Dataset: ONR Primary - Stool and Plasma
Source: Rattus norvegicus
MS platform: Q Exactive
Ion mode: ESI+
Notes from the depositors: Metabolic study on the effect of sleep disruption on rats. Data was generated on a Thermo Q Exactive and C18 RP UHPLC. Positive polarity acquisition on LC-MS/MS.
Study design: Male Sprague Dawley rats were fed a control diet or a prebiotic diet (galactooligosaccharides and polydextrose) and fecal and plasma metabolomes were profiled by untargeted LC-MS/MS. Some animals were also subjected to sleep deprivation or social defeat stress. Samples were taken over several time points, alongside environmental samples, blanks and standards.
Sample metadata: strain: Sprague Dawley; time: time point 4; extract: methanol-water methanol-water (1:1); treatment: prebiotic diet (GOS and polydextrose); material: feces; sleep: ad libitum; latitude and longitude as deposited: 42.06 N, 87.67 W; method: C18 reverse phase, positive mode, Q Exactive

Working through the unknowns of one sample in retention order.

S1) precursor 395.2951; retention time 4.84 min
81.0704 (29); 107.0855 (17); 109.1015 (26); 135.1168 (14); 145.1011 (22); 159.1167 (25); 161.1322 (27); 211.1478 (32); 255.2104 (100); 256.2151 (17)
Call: Tentative composition C27H39O2+. Another ion of the same compound would help confirm this. Confidence 0.76.
Annotated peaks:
- m/z 255.2104 C19H27+
- m/z 211.1478 C16H19+
- m/z 161.1322 C12H17+
- m/z 159.1167 C12H15+
- m/z 145.1011 C11H13+
- m/z 135.1168 C10H15+
- m/z 109.1015 C8H13+
- m/z 107.0855 C8H11+
- m/z 81.0704 C6H9+

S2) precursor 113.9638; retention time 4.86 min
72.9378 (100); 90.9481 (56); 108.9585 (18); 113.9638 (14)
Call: Likely iron adduct ion: FeC2H4NO+. Confidence 0.97.

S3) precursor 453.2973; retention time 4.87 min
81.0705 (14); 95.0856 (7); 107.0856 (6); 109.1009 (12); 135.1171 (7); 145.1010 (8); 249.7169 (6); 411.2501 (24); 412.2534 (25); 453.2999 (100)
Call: Ion C27H42NaO4+, likely [M+Na]+ of C27H42O4; structure open. Confidence 0.79.
Ranked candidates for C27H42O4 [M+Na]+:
- CC(C)OC(=O)CCC(C)C1CCC2C3C(=O)CC4CC(=O)CCC4(C)C3CCC12C 0.07
- dihydroxy-24-oxocalciol, C=C1C(=CC=C2CCCC3(C)C2CCC3C(C)CCC(=O)C(C)(C)O)CC(O)CC1O 0.06
- 23S,25-dihydroxy-24-oxocholecalciferol, C=C1CCC(O)CC1=CC=C1CCCC2(C)C1CCC2C(C)CC(O)C(=O)C(C)(C)O 0.04
- something else 0.83
Annotated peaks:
- m/z 453.2999 C27H42NaO4+ precursor
- m/z 411.2501 C24H36NaO4+ (loss of C3H6)
- m/z 145.1010 C11H13+
- m/z 135.1171 C10H15+
- m/z 109.1009 C8H13+
- m/z 107.0856 C8H11+
- m/z 95.0856 C7H11+
- m/z 81.0705 C6H9+

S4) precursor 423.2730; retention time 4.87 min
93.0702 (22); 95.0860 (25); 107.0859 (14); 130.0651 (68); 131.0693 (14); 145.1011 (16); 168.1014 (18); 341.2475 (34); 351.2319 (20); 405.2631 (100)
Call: Ion C24H39O6+, likely [M+H]+ of C24H38O6; structure open. This scan alone may not settle the call. Confidence 0.86.
Annotated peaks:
- m/z 405.2631 C24H37O5+ (loss of H2O)
- m/z 351.2319 C24H31O2+ (loss of H8O4)
- m/z 341.2475 C23H33O2+ (loss of CH6O4)
- m/z 145.1011 C11H13+
- m/z 107.0859 C8H11+
- m/z 95.0860 C7H11+
- m/z 93.0702 C7H9+

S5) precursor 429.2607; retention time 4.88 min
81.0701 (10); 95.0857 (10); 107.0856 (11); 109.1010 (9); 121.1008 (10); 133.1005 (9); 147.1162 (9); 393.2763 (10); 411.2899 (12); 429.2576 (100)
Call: Fragments with one fitting formula: 121.1008 C9H13+, 109.1010 C8H13+, 107.0856 C8H11+, 95.0857 C7H11+, 81.0701 C6H9+. No formula scored well. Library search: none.

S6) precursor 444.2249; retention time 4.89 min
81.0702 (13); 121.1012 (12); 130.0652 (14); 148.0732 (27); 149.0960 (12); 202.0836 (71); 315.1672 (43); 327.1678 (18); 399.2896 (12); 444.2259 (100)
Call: Tentative composition C25H31N3NaO3+. This scan alone may not settle the call. Confidence 0.86.
Annotated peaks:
- m/z 444.2259 C25H31N3NaO3+ precursor
- m/z 327.1678 C17H24N2NaO3+
- m/z 315.1672 C16H24N2NaO3+
- m/z 202.0836 C10H13NNaO2+
- m/z 149.0960 C10H13O+
- m/z 148.0732 C7H11NNaO+
- m/z 130.0652 C9H8N+
- m/z 121.1012 C9H13+
- m/z 81.0702 C6H9+

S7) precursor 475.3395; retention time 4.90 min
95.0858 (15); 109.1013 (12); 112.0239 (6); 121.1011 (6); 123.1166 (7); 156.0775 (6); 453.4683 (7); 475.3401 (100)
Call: Tentative composition C29H47O5+. This scan alone may not settle the call. Confidence 0.68.
Annotated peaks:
- m/z 475.3401 C29H47O5+ precursor
- m/z 123.1166 C9H15+
- m/z 121.1011 C9H13+
- m/z 109.1013 C8H13+
- m/z 95.0858 C7H11+

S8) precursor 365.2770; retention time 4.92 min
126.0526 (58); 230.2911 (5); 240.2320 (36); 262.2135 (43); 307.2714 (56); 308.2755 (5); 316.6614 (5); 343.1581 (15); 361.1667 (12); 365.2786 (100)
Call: [M+Na]+ of C19H38N2O3; probably Lauramidopropyl betaine, CCCCCCCCCCCC(=O)NCCC[N+](C)(C)CC(=O)[O-] or a near isomer. Likely class: Carboxylic acids and derivatives. Another ion of the same compound would help confirm this. Confidence 0.84.
Annotated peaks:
- m/z 365.2786 C19H38N2NaO3+ precursor
- m/z 307.2714 C17H36N2NaO+ (loss of C2H2O2)
- m/z 262.2135 C15H29NNaO+
- m/z 240.2320 C15H30NO+
- m/z 126.0526 C4H9NNaO2+

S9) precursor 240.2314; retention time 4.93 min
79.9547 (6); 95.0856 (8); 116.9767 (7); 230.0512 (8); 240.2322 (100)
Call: Tentative composition C15H30NO+. This scan alone may not settle the call.

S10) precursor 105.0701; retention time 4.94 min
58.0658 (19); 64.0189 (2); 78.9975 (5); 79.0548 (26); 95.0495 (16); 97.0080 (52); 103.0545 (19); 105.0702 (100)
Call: The ion is C8H9+.

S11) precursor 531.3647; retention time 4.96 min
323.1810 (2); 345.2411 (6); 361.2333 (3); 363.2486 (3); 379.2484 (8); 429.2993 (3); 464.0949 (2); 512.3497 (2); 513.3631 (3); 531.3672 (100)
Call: Tentative composition C30H52NaO6+.

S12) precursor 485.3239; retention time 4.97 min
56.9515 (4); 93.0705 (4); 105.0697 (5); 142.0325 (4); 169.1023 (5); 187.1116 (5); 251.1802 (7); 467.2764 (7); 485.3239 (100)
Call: Tentative composition C30H45O5+. This scan alone may not settle the call. Confidence 0.75.
Annotated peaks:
- m/z 485.3239 C30H45O5+ precursor
- m/z 251.1802 C19H23+
- m/z 187.1116 C13H15O+
- m/z 105.0697 C8H9+
- m/z 93.0705 C7H9+

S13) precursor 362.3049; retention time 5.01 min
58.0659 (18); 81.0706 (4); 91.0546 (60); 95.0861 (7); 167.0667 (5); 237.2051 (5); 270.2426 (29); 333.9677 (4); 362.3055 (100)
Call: [M]+ of C23H40NO2; probably C[N+](C)(CCCCCCCCCCCCCC(=O)O)Cc1ccccc1 or a near isomer. Likely class: Benzene and substituted derivatives. Confidence 0.75.
Ranked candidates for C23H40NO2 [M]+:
- C[N+](C)(CCCCCCCCCCCCCC(=O)O)Cc1ccccc1 0.75
- something else 0.25
Annotated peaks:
- m/z 362.3055 C23H40NO2+ precursor
- m/z 270.2426 C16H32NO2+ (loss of C7H8)
- m/z 95.0861 C7H11+
- m/z 91.0546 C7H7+
- m/z 81.0706 C6H9+
- m/z 58.0659 C3H8N+

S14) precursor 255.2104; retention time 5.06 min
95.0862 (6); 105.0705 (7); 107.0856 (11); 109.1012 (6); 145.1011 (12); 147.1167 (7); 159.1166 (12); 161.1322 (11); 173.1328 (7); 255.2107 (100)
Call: [M+H-2H2O]+ of C19H30O2; a weak lead is androst-5-en-3beta,17beta-diol, CC12CCC(O)CC1=CCC1C2CCC2(C)C(O)CCC12 or something close to it. Likely class: Steroids and steroid derivatives. Confidence 0.53.
Ranked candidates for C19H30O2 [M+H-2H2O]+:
- androst-5-en-3beta,17beta-diol, CC12CCC(O)CC1=CCC1C2CCC2(C)C(O)CCC12 0.21
- CC12C=CCC1C1C(O)CC3CC(O)CCC3(C)C1CC2 0.13
- Cetadiol, CC12CCC3C(CC=C4CC(O)CCC43C)C1CC(O)C2 0.05
- something else 0.61
Annotated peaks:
- m/z 255.2107 C19H27+ precursor
- m/z 173.1328 C13H17+ (loss of C6H10)
- m/z 161.1322 C12H17+ (loss of C7H10)
- m/z 159.1166 C12H15+ (loss of C7H12)
- m/z 147.1167 C11H15+
- m/z 145.1011 C11H13+
- m/z 109.1012 C8H13+
- m/z 107.0856 C8H11+
- m/z 105.0705 C8H9+
- m/z 95.0862 C7H11+

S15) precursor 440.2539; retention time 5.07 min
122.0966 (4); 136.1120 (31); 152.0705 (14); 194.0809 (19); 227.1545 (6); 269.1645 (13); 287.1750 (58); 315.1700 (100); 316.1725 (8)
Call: Tentative composition C25H34N3O4+. This spectrum alone may not be enough to confirm it. Confidence 0.57.
Annotated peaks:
- m/z 315.1700 C18H23N2O3+
- m/z 287.1750 C17H23N2O2+
- m/z 269.1645 C17H21N2O+
- m/z 227.1545 C15H19N2+
- m/z 194.0809 C10H12NO3+
- m/z 152.0705 C8H10NO2+
- m/z 136.1120 C9H14N+
- m/z 122.0966 C8H12N+

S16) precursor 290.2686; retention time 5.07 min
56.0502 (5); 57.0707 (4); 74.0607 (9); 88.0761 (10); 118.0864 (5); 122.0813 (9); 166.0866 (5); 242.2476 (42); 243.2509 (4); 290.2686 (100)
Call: Ion C16H36NO3+, likely [M+H]+ of C16H35NO3; structure open. Likely class: Organonitrogen compounds. Confidence 0.89.
Ranked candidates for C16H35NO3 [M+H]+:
- N,N-bis(2-hydroxyethyl)dodecan-1-amine oxide, CCCCCCCCCCCC[N+]([O-])(CCO)CCO 0.49
- something else 0.51
Annotated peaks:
- m/z 290.2686 C16H36NO3+ precursor
- m/z 242.2476 C15H32NO+ (loss of CH4O2)
- m/z 122.0813 C4H12NO3+
- m/z 118.0864 C5H12NO2+
- m/z 88.0761 C4H10NO+
- m/z 74.0607 C3H8NO+
- m/z 57.0707 C4H9+
- m/z 56.0502 C3H6N+

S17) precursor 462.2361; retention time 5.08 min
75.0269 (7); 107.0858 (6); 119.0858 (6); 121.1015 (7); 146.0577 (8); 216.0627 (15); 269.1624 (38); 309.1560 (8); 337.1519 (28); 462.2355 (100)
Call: Tentative composition C25H33N3NaO4+. Another ion of the same compound would help confirm this. Confidence 0.53.
Annotated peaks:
- m/z 462.2355 C25H33N3NaO4+ precursor
- m/z 337.1519 C18H22N2NaO3+
- m/z 269.1624 C15H22N2NaO+
- m/z 216.0627 C10H11NNaO3+
- m/z 146.0577 C7H9NNaO+
- m/z 121.1015 C9H13+
- m/z 119.0858 C9H11+
- m/z 107.0858 C8H11+

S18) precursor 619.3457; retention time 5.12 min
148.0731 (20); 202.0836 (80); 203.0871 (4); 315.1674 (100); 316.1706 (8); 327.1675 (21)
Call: [M+Na]+ of C33H48N4O6, probably Stercobilinogen, CCC1C(=O)NC(Cc2[nH]c(Cc3[nH]c(CC4NC(=O)C(C)C4CC)c(C)c3CCC(=O)O)c(CCC(=O)O)c2C)C1C. Confidence 0.77.
Ranked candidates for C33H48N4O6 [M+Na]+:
- Stercobilinogen, CCC1C(=O)NC(Cc2[nH]c(Cc3[nH]c(CC4NC(=O)C(C)C4CC)c(C)c3CCC(=O)O)c(CCC(=O)O)c2C)C1C 0.77
- something else 0.23
Annotated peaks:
- m/z 202.0836 C10H13NNaO2+
- m/z 148.0731 C7H11NNaO+

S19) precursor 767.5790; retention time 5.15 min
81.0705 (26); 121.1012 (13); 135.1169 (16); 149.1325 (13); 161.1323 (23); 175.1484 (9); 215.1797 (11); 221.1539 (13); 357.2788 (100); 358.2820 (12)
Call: [M+H]+ of C48H78O7; a weak lead is CC(CCC(=O)OC1CCC2(C)C(CCC3C2CC(O)C2(C)C(C(C)CCC(=O)O)CCC32)C1)C1CCC2C3CCC4CC(O)CCC4(C)C3CC(O)C12C or something close to it. Likely class: Steroids and steroid derivatives. Confidence 0.51.
Annotated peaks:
- m/z 357.2788 C24H37O2+
- m/z 221.1539 C14H21O2+
- m/z 215.1797 C16H23+
- m/z 175.1484 C13H19+
- m/z 161.1323 C12H17+
- m/z 149.1325 C11H17+
- m/z 135.1169 C10H15+
- m/z 121.1012 C9H13+
- m/z 81.0705 C6H9+

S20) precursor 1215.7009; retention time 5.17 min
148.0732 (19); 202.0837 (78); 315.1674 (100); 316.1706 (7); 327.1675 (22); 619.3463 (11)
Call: Tentative composition C66H96N8NaO12+. Likely class: Tetrapyrroles and derivatives. Confidence 0.88.
Ranked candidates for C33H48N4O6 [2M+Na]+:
- Stercobilinogen, CCC1C(=O)NC(Cc2[nH]c(Cc3[nH]c(CC4NC(=O)C(C)C4CC)c(C)c3CCC(=O)O)c(CCC(=O)O)c2C)C1C 0.30
- something else 0.70
Annotated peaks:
- m/z 148.0732 C7H11NNaO+

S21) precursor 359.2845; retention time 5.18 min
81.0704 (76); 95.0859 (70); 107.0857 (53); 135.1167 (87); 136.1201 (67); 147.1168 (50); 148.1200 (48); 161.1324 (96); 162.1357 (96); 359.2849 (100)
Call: Fragments with one fitting formula: 147.1168 C11H15+, 135.1167 C10H15+, 107.0857 C8H11+, 95.0859 C7H11+, 81.0704 C6H9+. No formula scored well. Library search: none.

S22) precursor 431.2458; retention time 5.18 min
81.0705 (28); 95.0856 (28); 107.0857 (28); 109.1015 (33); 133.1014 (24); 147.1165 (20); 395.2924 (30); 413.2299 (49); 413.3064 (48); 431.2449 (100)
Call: Fragments with one fitting formula: 147.1165 C11H15+, 133.1014 C10H13+, 109.1015 C8H13+, 107.0857 C8H11+, 95.0856 C7H11+, 81.0705 C6H9+. No formula scored well. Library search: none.

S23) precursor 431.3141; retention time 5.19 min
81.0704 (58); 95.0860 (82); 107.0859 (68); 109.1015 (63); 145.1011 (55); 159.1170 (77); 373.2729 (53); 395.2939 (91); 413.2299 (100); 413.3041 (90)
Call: Tentative composition C27H43O4+. Confidence 0.80.
Annotated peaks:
- m/z 413.3041 C27H41O3+ (loss of H2O)
- m/z 395.2939 C27H39O2+ (loss of 2 H2O)
- m/z 373.2729 C24H37O3+ (loss of C3H6O)
- m/z 159.1170 C12H15+
- m/z 145.1011 C11H13+
- m/z 109.1015 C8H13+
- m/z 107.0859 C8H11+
- m/z 95.0860 C7H11+
- m/z 81.0704 C6H9+

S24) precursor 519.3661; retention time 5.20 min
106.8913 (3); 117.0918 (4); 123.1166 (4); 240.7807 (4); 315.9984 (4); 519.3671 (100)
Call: Tentative composition C29H52NaO6+. This scan alone may not settle the call.

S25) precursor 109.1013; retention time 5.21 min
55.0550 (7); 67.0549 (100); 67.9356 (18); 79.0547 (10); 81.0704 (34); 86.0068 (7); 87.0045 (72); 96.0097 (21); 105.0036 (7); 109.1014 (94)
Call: The ion is C8H13+. This scan alone may not settle the call. Confidence 0.98.
Annotated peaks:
- m/z 109.1014 C8H13+ precursor
- m/z 81.0704 C6H9+ (loss of C2H4)
- m/z 79.0547 C6H7+ (loss of C2H6)
- m/z 67.0549 C5H7+ (loss of C3H6)
- m/z 55.0550 C4H7+ (loss of C4H6)

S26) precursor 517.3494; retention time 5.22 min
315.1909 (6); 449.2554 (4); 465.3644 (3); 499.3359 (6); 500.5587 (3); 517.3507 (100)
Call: Tentative composition C29H50NaO6+. This scan alone may not settle the call.

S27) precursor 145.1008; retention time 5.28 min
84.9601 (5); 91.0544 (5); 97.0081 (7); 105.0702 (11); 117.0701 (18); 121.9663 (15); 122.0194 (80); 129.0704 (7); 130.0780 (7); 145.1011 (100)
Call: The ion is C11H13+.

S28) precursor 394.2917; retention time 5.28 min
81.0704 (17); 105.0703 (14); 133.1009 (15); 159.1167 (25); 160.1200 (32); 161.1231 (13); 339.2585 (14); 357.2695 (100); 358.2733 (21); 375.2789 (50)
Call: Fragments with one fitting formula: 159.1167 C12H15+, 133.1009 C10H13+, 105.0703 C8H9+, 81.0704 C6H9+. No formula scored well. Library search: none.

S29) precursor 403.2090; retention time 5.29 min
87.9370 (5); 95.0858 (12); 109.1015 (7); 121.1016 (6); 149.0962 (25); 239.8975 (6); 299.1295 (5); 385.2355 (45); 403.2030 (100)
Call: Fragments with one fitting formula: 149.0962 C10H13O+, 121.1016 C9H13+, 109.1015 C8H13+, 95.0858 C7H11+. No formula scored well. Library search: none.

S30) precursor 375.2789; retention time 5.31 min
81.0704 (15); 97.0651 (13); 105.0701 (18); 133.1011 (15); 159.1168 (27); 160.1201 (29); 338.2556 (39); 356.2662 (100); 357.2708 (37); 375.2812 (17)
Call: Fragments with one fitting formula: 159.1168 C12H15+, 133.1011 C10H13+, 105.0701 C8H9+, 97.0651 C6H9O+, 81.0704 C6H9+. No formula scored well. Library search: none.

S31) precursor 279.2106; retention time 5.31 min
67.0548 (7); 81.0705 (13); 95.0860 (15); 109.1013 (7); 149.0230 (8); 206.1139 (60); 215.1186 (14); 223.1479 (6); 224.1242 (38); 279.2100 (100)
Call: Tentative composition C21H27+. Possibly formed in the source.

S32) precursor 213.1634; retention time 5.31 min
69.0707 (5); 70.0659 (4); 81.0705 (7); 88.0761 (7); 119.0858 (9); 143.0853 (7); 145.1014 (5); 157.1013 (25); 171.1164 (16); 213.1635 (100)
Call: Losses from the precursor: C3H6 to 171.1164, C4H8 to 157.1013, C5H8 to 145.1014. Fragments with one fitting formula: 171.1164 C13H15+, 157.1013 C12H13+, 145.1014 C11H13+, 143.0853 C11H11+, 119.0858 C9H11+, 81.0705 C6H9+. No formula scored well. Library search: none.

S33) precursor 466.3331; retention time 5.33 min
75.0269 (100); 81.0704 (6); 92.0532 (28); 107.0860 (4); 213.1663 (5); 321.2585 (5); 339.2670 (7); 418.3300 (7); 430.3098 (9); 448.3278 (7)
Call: [M+H]+ of C27H47NO3S; a weak lead is CSCCNC(=O)CCC(C)C1CCC2C3CCC4CC(O)CCC4(C)C3CC(O)C12C or something close to it. Likely class: Steroids and steroid derivatives. Confidence 0.52.
Ranked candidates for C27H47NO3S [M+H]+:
- CSCCNC(=O)CCC(C)C1CCC2C3CCC4CC(O)CCC4(C)C3CC(O)C12C 0.31
- CSCCNC(=O)CCC(C)C1CCC2C3C(O)CC4CC(O)CCC4(C)C3CCC12C 0.19
- something else 0.50
Annotated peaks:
- m/z 321.2585 C24H33+
- m/z 213.1663 C13H25S+
- m/z 107.0860 C8H11+
- m/z 92.0532 C3H10NS+
- m/z 81.0704 C6H9+
- m/z 75.0269 C3H7S+

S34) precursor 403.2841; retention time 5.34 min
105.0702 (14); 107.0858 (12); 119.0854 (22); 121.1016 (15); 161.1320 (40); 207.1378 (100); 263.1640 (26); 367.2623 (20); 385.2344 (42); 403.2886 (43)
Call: Tentative composition C25H39O4+. Another ion of the same compound would help confirm this. Confidence 0.77.
Annotated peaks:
- m/z 403.2886 C25H39O4+ precursor
- m/z 367.2623 C25H35O2+ (loss of 2 H2O)
- m/z 263.1640 C16H23O3+
- m/z 207.1378 C13H19O2+
- m/z 161.1320 C12H17+
- m/z 121.1016 C9H13+
- m/z 119.0854 C9H11+
- m/z 107.0858 C8H11+
- m/z 105.0702 C8H9+
